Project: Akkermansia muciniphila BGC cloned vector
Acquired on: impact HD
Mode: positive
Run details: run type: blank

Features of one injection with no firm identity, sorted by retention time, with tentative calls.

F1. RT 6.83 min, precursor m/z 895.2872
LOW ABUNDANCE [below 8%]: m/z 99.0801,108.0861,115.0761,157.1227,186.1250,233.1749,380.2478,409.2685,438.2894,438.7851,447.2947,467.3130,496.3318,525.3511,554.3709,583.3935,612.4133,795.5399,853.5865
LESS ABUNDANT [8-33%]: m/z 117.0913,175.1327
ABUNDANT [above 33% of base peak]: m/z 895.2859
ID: Small ions: 115.0761 C6H11O2+.

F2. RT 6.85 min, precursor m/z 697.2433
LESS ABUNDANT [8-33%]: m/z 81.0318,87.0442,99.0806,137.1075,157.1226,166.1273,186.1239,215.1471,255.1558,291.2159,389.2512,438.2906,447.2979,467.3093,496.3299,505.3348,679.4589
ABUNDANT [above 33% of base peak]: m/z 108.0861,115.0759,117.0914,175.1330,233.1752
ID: Small ions: 137.1075 C8H13N2+, 117.0914 C6H13O2+, 115.0759 C6H11O2+, 87.0442 C4H7O2+.

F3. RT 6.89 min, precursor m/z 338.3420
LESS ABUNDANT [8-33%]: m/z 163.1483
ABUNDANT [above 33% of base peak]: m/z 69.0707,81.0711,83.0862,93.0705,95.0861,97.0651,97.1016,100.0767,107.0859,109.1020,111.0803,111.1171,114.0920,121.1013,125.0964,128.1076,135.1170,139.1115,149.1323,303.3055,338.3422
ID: C22H44NO+; most likely C22H43NO as [M+H]+. No structure assigned.
Fragment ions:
69.0707: C5H9+
81.0711: C6H9+
83.0862: C6H11+
93.0705: C7H9+
95.0861: C7H11+
97.0651: C6H9O+
97.1016: C7H13+
100.0767: C5H10NO+
107.0859: C8H11+
109.1020: C8H13+
111.0803: C7H11O+
111.1171: C8H15+
114.0920: C6H12NO+
121.1013: C9H13+
125.0964: C8H13O+
128.1076: C7H14NO+
135.1170: C10H15+
139.1115: C9H15O+
149.1323: C11H17+
163.1483: C12H19+
303.3055: C22H39+ loss of H2O + NH3
338.3422: C22H44NO+ (precursor)

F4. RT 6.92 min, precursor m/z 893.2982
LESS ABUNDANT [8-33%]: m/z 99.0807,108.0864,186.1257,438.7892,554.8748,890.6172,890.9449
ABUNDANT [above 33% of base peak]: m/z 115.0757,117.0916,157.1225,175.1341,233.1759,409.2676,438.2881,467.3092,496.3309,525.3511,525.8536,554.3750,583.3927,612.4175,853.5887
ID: Small ions: 117.0916 C6H13O2+, 115.0757 C6H11O2+, 99.0807 C6H11O+.

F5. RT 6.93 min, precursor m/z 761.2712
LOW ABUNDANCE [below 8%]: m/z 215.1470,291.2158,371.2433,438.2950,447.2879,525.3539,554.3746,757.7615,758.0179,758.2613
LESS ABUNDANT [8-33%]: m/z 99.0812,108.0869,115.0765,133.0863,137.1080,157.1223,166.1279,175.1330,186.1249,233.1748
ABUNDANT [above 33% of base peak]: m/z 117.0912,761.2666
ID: Small ions: 137.1080 C8H13N2+, 115.0765 C6H11O2+, 99.0812 C6H11O+.

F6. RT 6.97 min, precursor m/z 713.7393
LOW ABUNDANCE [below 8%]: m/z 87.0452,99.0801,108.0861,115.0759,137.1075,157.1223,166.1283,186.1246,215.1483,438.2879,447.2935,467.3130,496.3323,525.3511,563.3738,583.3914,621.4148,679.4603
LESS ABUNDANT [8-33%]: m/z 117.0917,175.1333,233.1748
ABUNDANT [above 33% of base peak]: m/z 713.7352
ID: Small ions: 137.1075 C8H13N2+, 117.0917 C6H13O2+, 115.0759 C6H11O2+.

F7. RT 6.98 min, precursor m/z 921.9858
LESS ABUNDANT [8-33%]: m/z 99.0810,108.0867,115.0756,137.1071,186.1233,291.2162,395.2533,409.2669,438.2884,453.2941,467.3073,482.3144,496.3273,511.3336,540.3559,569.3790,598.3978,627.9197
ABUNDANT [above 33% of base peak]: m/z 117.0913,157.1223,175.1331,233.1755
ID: Small ions: 137.1071 C8H13N2+, 99.0810 C6H11O+.

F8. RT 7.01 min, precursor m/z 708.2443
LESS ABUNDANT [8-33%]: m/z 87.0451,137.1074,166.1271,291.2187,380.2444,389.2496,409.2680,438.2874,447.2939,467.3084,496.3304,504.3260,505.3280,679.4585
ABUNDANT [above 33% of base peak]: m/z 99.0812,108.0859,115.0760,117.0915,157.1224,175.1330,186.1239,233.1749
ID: Small ions: 137.1074 C8H13N2+, 117.0915 C6H13O2+, 115.0760 C6H11O2+, 99.0812 C6H11O+, 87.0451 C4H7O2+.
